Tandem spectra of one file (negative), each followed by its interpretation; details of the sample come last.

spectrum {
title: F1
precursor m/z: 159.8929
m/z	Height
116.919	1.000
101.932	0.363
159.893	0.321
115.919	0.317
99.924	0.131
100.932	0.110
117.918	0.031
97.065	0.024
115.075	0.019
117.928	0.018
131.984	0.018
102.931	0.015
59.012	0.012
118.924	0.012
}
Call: Reads as inorganic or metal-containing ion. The spectrum may be mixed. Eluted at 25.8 min. CE 21.5.

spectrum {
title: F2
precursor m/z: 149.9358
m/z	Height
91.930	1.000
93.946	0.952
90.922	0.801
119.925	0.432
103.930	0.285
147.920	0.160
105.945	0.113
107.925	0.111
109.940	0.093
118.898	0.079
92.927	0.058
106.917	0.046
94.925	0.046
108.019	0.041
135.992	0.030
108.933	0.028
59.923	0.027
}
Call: Reads as inorganic or metal-containing ion. Eluted at 25.8 min. CE 21.5.

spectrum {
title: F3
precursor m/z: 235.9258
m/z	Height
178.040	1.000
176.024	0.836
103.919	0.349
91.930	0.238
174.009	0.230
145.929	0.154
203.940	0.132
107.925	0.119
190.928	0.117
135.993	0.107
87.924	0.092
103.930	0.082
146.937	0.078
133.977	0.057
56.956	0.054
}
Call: Reads as inorganic or metal-containing ion. Eluted at 25.8 min. CE 21.5.

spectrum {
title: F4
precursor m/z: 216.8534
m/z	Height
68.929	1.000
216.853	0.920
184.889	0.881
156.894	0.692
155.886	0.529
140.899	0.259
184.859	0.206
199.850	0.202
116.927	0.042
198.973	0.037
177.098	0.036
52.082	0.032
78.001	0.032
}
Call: Reads as inorganic or metal-containing ion. The spectrum may be mixed. Eluted at 25.8 min. CE 21.5.

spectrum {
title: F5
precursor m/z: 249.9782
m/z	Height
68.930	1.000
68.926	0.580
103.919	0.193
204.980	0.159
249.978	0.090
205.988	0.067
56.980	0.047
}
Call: Reads as inorganic or metal-containing ion. Eluted at 25.8 min. CE 21.5.

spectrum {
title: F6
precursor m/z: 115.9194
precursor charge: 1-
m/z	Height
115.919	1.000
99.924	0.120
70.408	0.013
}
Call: Reads as inorganic or metal-containing ion. A better scan would help confirm this. Eluted at 25.9 min. CE 21.5.

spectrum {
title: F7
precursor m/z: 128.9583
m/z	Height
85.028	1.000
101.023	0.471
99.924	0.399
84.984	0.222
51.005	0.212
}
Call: Reads as inorganic or metal-containing ion. A better scan would help confirm this. The spectrum may be mixed. Eluted at 25.9 min. CE 21.5.

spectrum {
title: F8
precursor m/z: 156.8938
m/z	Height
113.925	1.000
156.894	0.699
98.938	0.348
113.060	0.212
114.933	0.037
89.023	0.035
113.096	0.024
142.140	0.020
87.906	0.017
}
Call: Reads as inorganic or metal-containing ion. The spectrum may be mixed. Eluted at 25.8 min. CE 21.5.

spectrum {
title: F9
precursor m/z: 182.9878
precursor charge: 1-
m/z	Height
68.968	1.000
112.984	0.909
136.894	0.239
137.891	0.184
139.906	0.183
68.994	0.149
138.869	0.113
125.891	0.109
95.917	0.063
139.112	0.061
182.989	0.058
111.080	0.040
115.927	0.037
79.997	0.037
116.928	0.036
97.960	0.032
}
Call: Reads as inorganic or metal-containing ion. A better scan would help confirm this. The spectrum may be mixed. Eluted at 25.9 min. CE 21.5.

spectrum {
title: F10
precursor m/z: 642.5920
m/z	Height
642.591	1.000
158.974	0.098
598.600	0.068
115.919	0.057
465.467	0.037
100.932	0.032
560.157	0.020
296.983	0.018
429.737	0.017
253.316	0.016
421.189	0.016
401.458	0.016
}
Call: Reads as inorganic or metal-containing ion. Eluted at 25.8 min. CE 21.5.

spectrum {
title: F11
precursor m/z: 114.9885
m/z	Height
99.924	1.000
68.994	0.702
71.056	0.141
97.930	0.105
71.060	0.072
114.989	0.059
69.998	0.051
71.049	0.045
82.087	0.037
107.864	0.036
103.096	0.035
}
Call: Reads as inorganic or metal-containing ion. A better scan would help confirm this. The spectrum may be mixed. Eluted at 25.8 min. CE 21.5.

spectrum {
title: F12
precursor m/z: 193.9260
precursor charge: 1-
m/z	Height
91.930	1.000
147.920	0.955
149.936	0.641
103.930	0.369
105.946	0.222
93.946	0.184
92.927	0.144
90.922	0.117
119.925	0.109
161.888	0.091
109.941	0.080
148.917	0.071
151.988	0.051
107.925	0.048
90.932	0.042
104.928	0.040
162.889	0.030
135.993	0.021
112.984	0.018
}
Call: Reads as inorganic or metal-containing ion. Eluted at 25.9 min. CE 21.5.

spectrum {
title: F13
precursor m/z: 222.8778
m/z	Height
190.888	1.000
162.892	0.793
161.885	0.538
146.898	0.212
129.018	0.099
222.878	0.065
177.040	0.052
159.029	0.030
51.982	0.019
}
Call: Reads as inorganic or metal-containing ion. Eluted at 25.8 min. CE 21.5.

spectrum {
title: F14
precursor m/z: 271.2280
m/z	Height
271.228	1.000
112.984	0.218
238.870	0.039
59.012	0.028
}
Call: Ion formula probably C16H31O3-. A better scan would help confirm this. Eluted at 25.8 min. CE 21.5.

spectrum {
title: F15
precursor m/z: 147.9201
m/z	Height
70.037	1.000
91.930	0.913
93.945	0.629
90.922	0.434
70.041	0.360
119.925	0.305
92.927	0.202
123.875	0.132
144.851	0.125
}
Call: Reads as inorganic or metal-containing ion. Eluted at 25.8 min. CE 21.5.

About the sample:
Organism or sample type: Solanum lycopersicum
MS platform: Thermo Q Exactive Plus Orbitrap
Preparation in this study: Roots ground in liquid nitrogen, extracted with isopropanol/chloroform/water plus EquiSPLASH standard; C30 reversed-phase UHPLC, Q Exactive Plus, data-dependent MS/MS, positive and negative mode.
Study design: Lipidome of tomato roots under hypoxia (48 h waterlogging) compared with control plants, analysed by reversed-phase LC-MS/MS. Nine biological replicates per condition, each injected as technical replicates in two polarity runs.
This injection: method: C30 reversed phase, negative mode; extract: isopropanol/chloroform/methanol lipid extraction; treatment: hypoxia (48 h waterlogging); strain: Moneymaker; material: roots
Data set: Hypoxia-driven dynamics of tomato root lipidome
